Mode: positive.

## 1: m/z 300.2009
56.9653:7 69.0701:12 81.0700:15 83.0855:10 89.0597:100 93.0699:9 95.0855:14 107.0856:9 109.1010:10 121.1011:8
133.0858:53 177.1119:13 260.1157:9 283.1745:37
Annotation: Tentative composition C12H30NO7+. Estimated probability 0.66. Retention 4.7 min.
Chance of each structure for C12H26O7 [M+NH4]+: Hexaethylene glycol, OCCOCCOCCOCCOCCOCCO, p=30% | other, p=70%
Peak assignments: 69.0701 C5H9+ | 81.0700 C6H9+ | 83.0855 C6H11+ | 89.0597 C4H9O2+ | 93.0699 C7H9+ | 95.0855 C7H11+ | 107.0856 C8H11+ | 109.1010 C8H13+ | 121.1011 C9H13+ | 283.1745 C12H27O7+ loss of NH3

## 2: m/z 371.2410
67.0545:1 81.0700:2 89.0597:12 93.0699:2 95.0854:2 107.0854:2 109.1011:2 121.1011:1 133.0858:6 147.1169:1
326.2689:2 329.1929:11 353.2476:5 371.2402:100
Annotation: Tentative composition C20H35O6+. May be an in-source fragment. Estimated probability 0.60. Retention 4.7 min.
Peak assignments: 67.0545 C5H7+ | 81.0700 C6H9+ | 89.0597 C4H9O2+ | 93.0699 C7H9+ | 95.0854 C7H11+ | 107.0854 C8H11+ | 109.1011 C8H13+ | 121.1011 C9H13+ | 147.1169 C11H15+ | 371.2402 C20H35O6+ precursor

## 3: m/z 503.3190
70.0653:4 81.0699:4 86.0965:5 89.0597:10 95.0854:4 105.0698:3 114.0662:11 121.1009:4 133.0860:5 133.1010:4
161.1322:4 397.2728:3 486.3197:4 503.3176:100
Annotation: By mass alone: 161.1322 C12H17+, 121.1009 C9H13+, 105.0698 C8H9+, 95.0854 C7H11+, 89.0597 C4H9O2+, 86.0965 C5H12N+, 81.0699 C6H9+, 70.0653 C4H8N+. Possible markers: 89.0597 (polyethylene glycol unit), 86.0965 (leucine or isoleucine immonium), 70.0653 (proline immonium). Formula: undetermined. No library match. Retention 4.7 min.

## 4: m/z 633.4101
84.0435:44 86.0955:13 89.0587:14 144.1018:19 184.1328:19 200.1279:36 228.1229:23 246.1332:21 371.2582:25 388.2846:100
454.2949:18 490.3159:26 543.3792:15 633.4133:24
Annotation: By mass alone: 86.0955 C5H12N+, 84.0435 C4H6NO+. Possible markers: 84.0435 (glutamate or glutamine fragment). Ranked ion formulas (unconfirmed): C35H57N2O8+, score 0.28. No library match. Retention 4.7 min.

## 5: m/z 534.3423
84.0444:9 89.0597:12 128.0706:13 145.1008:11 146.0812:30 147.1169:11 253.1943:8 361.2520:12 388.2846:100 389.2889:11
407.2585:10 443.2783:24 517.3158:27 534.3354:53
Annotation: Mass differences fit NH3 to 517.3158, C3H9NO2 to 443.2783, C6H10O4 to 388.2846. Ranked ion formulas (unconfirmed): C30H48NO7+, score 0.71. Under C30H48NO7+: fragments: 517.3158 C30H45O7+, 443.2783 C27H39O5+, 407.2585 C27H35O3+, 388.2846 C24H38NO3+, 253.1943 C19H25+, 147.1169 C11H15+, 145.1008 C11H13+. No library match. Retention 4.7 min.

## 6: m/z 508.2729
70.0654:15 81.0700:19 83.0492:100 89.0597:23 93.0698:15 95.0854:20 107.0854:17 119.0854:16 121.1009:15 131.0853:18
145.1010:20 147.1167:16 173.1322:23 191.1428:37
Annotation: C23H42NO11+; most likely C23H38O11 as [M+NH4]+. No structure assigned. Estimated probability 0.88. Retention 4.7 min.
Peak assignments: 81.0700 C6H9+ | 83.0492 C5H7O+ | 89.0597 C4H9O2+ | 93.0698 C7H9+ | 95.0854 C7H11+ | 107.0854 C8H11+ | 119.0854 C9H11+ | 121.1009 C9H13+ | 131.0853 C10H11+ | 145.1010 C11H13+ | 147.1167 C11H15+ | 173.1322 C13H17+ | 191.1428 C13H19O+

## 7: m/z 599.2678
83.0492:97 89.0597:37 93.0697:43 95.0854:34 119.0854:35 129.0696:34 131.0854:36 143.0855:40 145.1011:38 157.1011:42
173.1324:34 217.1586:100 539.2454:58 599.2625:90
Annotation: Mass differences fit C2H4O2 to 539.2454. By mass alone: 173.1324 C13H17+, 157.1011 C12H13+, 145.1011 C11H13+, 143.0855 C11H11+, 131.0854 C10H11+, 129.0696 C10H9+, 119.0854 C9H11+, 95.0854 C7H11+, 93.0697 C7H9+, 89.0597 C4H9O2+, 83.0492 C5H7O+. Possible markers: 89.0597 (polyethylene glycol unit). Formula: undetermined. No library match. Retention 4.9 min.

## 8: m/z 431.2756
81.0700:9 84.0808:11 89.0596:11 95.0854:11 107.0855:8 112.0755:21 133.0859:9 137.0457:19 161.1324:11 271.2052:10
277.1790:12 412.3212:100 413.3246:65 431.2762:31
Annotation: By mass alone: 161.1324 C12H17+, 107.0855 C8H11+, 95.0854 C7H11+, 89.0596 C4H9O2+, 84.0808 C5H10N+, 81.0700 C6H9+. Formula: undetermined. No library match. Retention 4.9 min.

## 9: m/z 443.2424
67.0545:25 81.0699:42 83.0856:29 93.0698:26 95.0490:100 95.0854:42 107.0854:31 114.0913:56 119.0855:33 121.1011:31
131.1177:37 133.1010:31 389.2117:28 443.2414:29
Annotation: Mass differences fit 3 H2O to 389.2117. By mass alone: 121.1011 C9H13+, 119.0855 C9H11+, 107.0854 C8H11+, 95.0854 C7H11+, 93.0698 C7H9+, 83.0856 C6H11+, 81.0699 C6H9+, 67.0545 C5H7+. Formula: undetermined. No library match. Retention 4.8 min.

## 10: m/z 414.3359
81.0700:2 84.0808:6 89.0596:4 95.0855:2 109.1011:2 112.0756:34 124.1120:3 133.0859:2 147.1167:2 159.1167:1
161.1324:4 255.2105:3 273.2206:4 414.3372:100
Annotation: C27H44NO2+; most likely C27H43NO2 as [M+H]+. No structure assigned. Estimated probability 0.80. Retention 4.8 min.
Chance of each structure for C27H43NO2 [M+H]+: CC1C=CC2(NC1)OC1CC3C4CCC5CC(O)CCC5(C)C4CCC3(C)C1C2C (in silico), p=11% | CC1CNC2=C(C1)OC1CC3C4CCC5CC(O)CCC5(C)C4CCC3(C)C1C2C, p=6% | CC1CN=C(C(C)C2CCC3C4CCC5CC(O)CCC5(C)C4CCC23C)C(=O)C1, p=5% | other, p=78%
Peak assignments: 81.0700 C6H9+ | 84.0808 C5H10N+ | 95.0855 C7H11+ | 109.1011 C8H13+ | 112.0756 C6H10NO+ | 124.1120 C8H14N+ | 147.1167 C11H15+ | 161.1324 C12H17+ | 255.2105 C19H27+ | 273.2206 C19H29O+ | 414.3372 C27H44NO2+ precursor

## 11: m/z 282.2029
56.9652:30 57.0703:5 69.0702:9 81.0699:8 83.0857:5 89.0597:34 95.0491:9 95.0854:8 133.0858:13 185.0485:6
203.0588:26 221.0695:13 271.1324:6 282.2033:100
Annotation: By mass alone: 89.0597 C4H9O2+, 83.0857 C6H11+, 81.0699 C6H9+, 69.0702 C5H9+, 57.0703 C4H9+. Possible markers: 89.0597 (polyethylene glycol unit). Formula: undetermined. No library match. Retention 4.8 min.

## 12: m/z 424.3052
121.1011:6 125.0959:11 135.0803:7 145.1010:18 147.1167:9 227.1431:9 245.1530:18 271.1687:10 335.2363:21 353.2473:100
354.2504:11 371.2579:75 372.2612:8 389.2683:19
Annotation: Likely CC(CCC(=O)O)C1CCC2C3C(=O)C(O)C4CC(O)CCC4(C)C3CCC12C or a close isomer (C24H38O5, [M+NH4]+). Estimated probability 0.71. Retention 4.8 min.
Chance of each structure for C24H38O5 [M+NH4]+: CC(CCC(=O)O)C1CCC2C3C(=O)C(O)C4CC(O)CCC4(C)C3CCC12C, p=14% | other, p=86%
Peak assignments: 121.1011 C9H13+ | 125.0959 C8H13O+ | 135.0803 C9H11O+ | 145.1010 C11H13+ | 147.1167 C11H15+ | 227.1431 C16H19O+ | 335.2363 C24H31O+ loss of H11NO4 | 353.2473 C24H33O2+ loss of H9NO3 | 371.2579 C24H35O3+ loss of 2 H2O + NH3 | 389.2683 C24H37O4+ loss of H2O + NH3

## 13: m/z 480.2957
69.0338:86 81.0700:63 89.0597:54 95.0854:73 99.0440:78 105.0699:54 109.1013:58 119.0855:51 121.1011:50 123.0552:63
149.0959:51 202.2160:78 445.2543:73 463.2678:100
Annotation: Tentative composition C26H42NO7+. Estimated probability 0.80. Retention 4.7 min.
Peak assignments: 69.0338 C4H5O+ | 81.0700 C6H9+ | 95.0854 C7H11+ | 99.0440 C5H7O2+ | 105.0699 C8H9+ | 109.1013 C8H13+ | 119.0855 C9H11+ | 121.1011 C9H13+ | 149.0959 C10H13O+ | 202.2160 C12H28NO+ | 463.2678 C26H39O7+ loss of NH3

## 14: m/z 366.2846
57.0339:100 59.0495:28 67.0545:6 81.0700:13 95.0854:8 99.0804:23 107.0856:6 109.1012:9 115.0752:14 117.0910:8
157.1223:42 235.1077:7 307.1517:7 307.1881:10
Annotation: C18H40NO6+; most likely C18H36O6 as [M+NH4]+. No structure assigned. Estimated probability 0.89. Retention 4.7 min.
Chance of each structure for C18H36O6 [M+NH4]+: 1,5,9,13,17,21-hexaoxacyclotetracosane, C1COCCCOCCCOCCCOCCCOCCCOC1, p=8% | CC1COC(C)COC(C)COC(C)COC(C)COC(C)CO1, p=6% | C=CCOCC(C)OCC(C)OCC(C)OCC(C)OCC(C)O, p=4% | other, p=82%
Peak assignments: 57.0339 C3H5O+ | 59.0495 C3H7O+ | 67.0545 C5H7+ | 81.0700 C6H9+ | 95.0854 C7H11+ | 99.0804 C6H11O+ | 107.0856 C8H11+ | 109.1012 C8H13+ | 115.0752 C6H11O2+ | 117.0910 C6H13O2+ | 157.1223 C9H17O2+

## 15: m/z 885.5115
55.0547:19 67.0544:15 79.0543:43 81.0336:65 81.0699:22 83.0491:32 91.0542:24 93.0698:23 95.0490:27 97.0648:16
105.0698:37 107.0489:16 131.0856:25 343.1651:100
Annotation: By mass alone: 131.0856 C10H11+, 105.0698 C8H9+, 97.0648 C6H9O+, 93.0698 C7H9+, 91.0542 C7H7+, 83.0491 C5H7O+, 81.0699 C6H9+, 81.0336 C5H5O+, 79.0543 C6H7+, 67.0544 C5H7+, 55.0547 C4H7+. Possible markers: 91.0542 (benzyl or tropylium). Formula: undetermined. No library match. Retention 4.8 min.

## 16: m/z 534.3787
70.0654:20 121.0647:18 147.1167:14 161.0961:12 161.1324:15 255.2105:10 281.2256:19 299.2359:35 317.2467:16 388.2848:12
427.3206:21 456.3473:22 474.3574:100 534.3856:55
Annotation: Mass differences fit C2H4O2 to 474.3574. Ranked ion formulas (unconfirmed): C31H52NO6+, score 0.85. Under C31H52NO6+: fragment formulas: 474.3574 C29H48NO4+, 456.3473 C29H46NO3+, 427.3206 C28H43O3+, 388.2848 C24H38NO3+, 317.2467 C21H33O2+, 299.2359 C21H31O+, 281.2256 C21H29+, 255.2105 C19H27+, 161.1324 C12H17+, 161.0961 C11H13O+, 147.1167 C11H15+, 121.0647 C8H9O+, 70.0654 C4H8N+. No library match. Retention 4.8 min.

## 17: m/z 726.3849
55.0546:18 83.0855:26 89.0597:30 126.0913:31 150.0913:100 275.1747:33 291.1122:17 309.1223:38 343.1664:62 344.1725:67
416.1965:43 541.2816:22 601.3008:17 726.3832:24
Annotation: Tentative composition C41H52N5O7+. Estimated probability 0.54. Retention 5.0 min.
Peak assignments: 55.0546 C4H7+ | 83.0855 C6H11+ | 126.0913 C7H12NO+ | 150.0913 C9H12NO+ | 275.1747 C16H23N2O2+ | 291.1122 C18H15N2O2+ | 309.1223 C18H17N2O3+ | 343.1664 C19H23N2O4+ | 344.1725 C17H22N5O3+ | 416.1965 C25H26N3O3+ | 541.2816 C32H37N4O4+ | 601.3008 C34H41N4O6+ | 726.3832 C41H52N5O7+ precursor

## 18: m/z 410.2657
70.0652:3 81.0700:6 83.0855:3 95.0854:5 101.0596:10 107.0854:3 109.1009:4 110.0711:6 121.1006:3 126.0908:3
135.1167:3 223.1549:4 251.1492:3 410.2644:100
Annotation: Tentative composition C24H37NNaO3+. Another ion of the same compound would help confirm this. Estimated probability 0.78. Retention 4.9 min.
Peak assignments: 70.0652 C4H8N+ | 81.0700 C6H9+ | 83.0855 C6H11+ | 95.0854 C7H11+ | 101.0596 C5H9O2+ | 107.0854 C8H11+ | 109.1009 C8H13+ | 121.1006 C9H13+ | 126.0908 C7H12NO+ | 135.1167 C10H15+ | 410.2644 C24H37NNaO3+ precursor

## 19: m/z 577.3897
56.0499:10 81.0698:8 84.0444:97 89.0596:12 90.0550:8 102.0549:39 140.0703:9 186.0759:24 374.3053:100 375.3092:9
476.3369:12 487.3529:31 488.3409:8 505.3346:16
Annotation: By mass alone: 102.0549 C4H8NO2+, 90.0550 C3H8NO2+, 89.0596 C4H9O2+, 84.0444 C4H6NO+, 81.0698 C6H9+, 56.0499 C3H6N+. Possible markers: 84.0444 (glutamate or glutamine fragment). Formula: undetermined. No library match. Retention 4.9 min.

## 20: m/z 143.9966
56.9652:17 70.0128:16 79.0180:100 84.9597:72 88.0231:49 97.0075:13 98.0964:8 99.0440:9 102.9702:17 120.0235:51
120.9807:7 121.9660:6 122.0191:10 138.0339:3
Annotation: By mass alone: 79.0180 C5H3O+. Formula: undetermined. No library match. Retention 4.9 min.

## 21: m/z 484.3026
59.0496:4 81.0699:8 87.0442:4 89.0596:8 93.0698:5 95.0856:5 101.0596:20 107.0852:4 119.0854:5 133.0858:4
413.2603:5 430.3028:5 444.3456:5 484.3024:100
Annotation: Tentative composition C27H43NNaO5+. Another ion of the same compound would help confirm this. Estimated probability 0.81. Retention 4.9 min.
Peak assignments: 59.0496 C3H7O+ | 81.0699 C6H9+ | 87.0442 C4H7O2+ | 93.0698 C7H9+ | 95.0856 C7H11+ | 101.0596 C5H9O2+ | 107.0852 C8H11+ | 119.0854 C9H11+ | 430.3028 C25H43NaO4+• | 484.3024 C27H43NNaO5+ precursor

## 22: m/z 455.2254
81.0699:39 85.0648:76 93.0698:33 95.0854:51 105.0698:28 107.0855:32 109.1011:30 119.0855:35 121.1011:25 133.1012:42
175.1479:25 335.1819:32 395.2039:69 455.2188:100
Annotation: Mass differences fit C2H4O2 to 395.2039. By mass alone: 121.1011 C9H13+, 119.0855 C9H11+, 109.1011 C8H13+, 107.0855 C8H11+, 105.0698 C8H9+, 95.0854 C7H11+, 93.0698 C7H9+, 85.0648 C5H9O+, 81.0699 C6H9+. Formula: undetermined. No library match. Retention 4.7 min.

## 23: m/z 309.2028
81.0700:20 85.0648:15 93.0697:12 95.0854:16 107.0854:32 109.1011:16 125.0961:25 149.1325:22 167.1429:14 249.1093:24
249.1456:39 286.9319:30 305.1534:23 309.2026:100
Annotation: By mass alone: 125.0961 C8H13O+, 109.1011 C8H13+, 107.0854 C8H11+, 95.0854 C7H11+, 93.0697 C7H9+, 85.0648 C5H9O+, 81.0700 C6H9+. Formula: undetermined. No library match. Retention 4.9 min.

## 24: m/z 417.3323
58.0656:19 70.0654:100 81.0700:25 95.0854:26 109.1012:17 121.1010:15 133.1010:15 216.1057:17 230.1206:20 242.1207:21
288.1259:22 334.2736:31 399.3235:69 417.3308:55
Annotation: Mass differences fit H2O to 399.3235. Ranked ion formulas (unconfirmed): C22H45N2O5+, score 0.90. If right, neutral C22H44N2O5, [M+H]+. Under C22H45N2O5+: peaks explained: 399.3235 C22H43N2O4+, 334.2736 C21H36NO2+, 121.1010 C9H13+, 109.1012 C8H13+, 95.0854 C7H11+, 81.0700 C6H9+, 70.0654 C4H8N+, 58.0656 C3H8N+. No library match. Retention 4.7 min.

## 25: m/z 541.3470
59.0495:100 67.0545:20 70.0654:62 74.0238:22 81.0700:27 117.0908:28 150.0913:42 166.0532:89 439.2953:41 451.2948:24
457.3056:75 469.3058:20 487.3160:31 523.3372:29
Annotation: Mass differences fit H2O to 523.3372, 3 H2O to 487.3160. By mass alone: 150.0913 C9H12NO+, 81.0700 C6H9+, 74.0238 C2H4NO2+, 70.0654 C4H8N+, 67.0545 C5H7+, 59.0495 C3H7O+. Possible markers: 70.0654 (proline immonium). Formula: undetermined. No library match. Retention 4.8 min.

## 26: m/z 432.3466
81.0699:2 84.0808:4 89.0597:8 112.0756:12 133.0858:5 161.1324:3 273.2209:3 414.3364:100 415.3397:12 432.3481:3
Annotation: Tentatively CC1CNC2C(C)C3C(CC4C5CCC6CC(O)CCC6(C)C5CCC43C)OC2(O)C1 or a related isomer (C27H45NO3, [M+H]+). Estimated probability 0.51. Retention 4.7 min.
Chance of each structure for C27H45NO3 [M+H]+: CC1CNC2C(C)C3C(CC4C5CCC6CC(O)CCC6(C)C5CCC43C)OC2(O)C1, p=35% | CC1CNC2(CC1O)OC1CC3C4CCC5CC(O)CCC5(C)C4CCC3(C)C1C2C, p=6% | Peimine, CC1CCC2N(C1)CC1C3CC4C(CC(O)C5CC(O)CCC54C)C3CCC1C2(C)O, p=3% | other, p=56%
Peak assignments: 84.0808 C5H10N+ | 112.0756 C6H10NO+ | 414.3364 C27H44NO2+ loss of H2O | 432.3481 C27H46NO3+ precursor

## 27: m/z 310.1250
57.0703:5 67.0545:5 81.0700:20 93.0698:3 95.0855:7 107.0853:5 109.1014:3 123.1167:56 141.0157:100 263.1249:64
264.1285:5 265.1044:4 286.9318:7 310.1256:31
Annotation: By mass alone: 123.1167 C9H15+, 107.0853 C8H11+, 95.0855 C7H11+, 81.0700 C6H9+. Formula: undetermined. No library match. Retention 4.7 min.

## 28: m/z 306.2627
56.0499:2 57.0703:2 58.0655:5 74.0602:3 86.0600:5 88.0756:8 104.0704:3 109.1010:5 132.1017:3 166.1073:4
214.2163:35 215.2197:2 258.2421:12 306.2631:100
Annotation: Tentative composition C16H36NO4+. Estimated probability 0.89. Retention 4.8 min.
Chance of each structure for C16H35NO4 [M+H]+: 3-[decyl(2,3-dihydroxypropyl)amino]propane-1,2-diol, CCCCCCCCCCN(CC(O)CO)CC(O)CO, p=9% | CCCCCCCCCC[N+]([O-])(CCO)CCOCCO (in silico), p=6% | other, p=85%
Peak assignments: 56.0499 C3H6N+ | 57.0703 C4H9+ | 58.0655 C3H8N+ | 74.0602 C3H8NO+ | 86.0600 C4H8NO+ | 88.0756 C4H10NO+ | 104.0704 C4H10NO2+ | 109.1010 C8H13+ | 132.1017 C6H14NO2+ | 166.1073 C6H16NO4+ | 214.2163 C13H28NO+ loss of C3H8O3 | 258.2421 C15H32NO2+ loss of CH4O2 | 306.2631 C16H36NO4+ precursor

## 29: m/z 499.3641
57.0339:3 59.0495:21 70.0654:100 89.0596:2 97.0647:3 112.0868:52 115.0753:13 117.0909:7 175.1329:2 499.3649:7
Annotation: By mass alone: 70.0654 C4H8N+, 59.0495 C3H7O+. Possible markers: 70.0654 (proline immonium). Ranked ion formulas (unconfirmed): C29H47N4O3+, score 0.10. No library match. Retention 4.7 min.

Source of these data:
Organism or sample type: Homo sapiens
Mass spectrometer: Q Exactive
Study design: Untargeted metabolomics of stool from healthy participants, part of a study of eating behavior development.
This injection: clinical group: healthy; method: C18 RP-UHPLC, Q Exactive, positive mode; extract: ethanol-water (9:1); material: stool
Study: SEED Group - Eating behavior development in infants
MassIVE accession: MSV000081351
